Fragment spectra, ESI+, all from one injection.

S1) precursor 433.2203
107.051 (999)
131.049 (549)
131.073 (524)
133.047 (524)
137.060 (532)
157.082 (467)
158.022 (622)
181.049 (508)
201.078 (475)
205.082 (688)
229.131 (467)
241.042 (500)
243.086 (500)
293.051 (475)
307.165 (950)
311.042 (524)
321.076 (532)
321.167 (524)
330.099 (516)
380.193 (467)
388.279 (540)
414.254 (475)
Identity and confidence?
Tentative composition C24H33O7+. This scan alone may not settle the call. Some main peaks are unassigned, so the spectrum may be mixed. Retention 3.7 min.

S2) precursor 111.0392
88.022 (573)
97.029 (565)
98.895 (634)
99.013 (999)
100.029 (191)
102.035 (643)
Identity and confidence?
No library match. No formula scored well. Retention 3.8 min.

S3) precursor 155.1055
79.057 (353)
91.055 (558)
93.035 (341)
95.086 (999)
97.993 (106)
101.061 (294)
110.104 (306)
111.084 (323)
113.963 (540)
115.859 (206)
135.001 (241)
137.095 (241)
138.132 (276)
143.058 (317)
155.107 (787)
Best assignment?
The ion is C9H15O2+. This scan alone may not settle the call. Some main peaks are unassigned, so the spectrum may be mixed. Retention 3.9 min.

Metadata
Sample origin: Homo sapiens
Acquired on: maXis
Clinical group: healthy
Material: skin swab, Foot
Method: C18 positive ESI, maXis Q-TOF
Treatment: personal products before study
Time: week 0
Data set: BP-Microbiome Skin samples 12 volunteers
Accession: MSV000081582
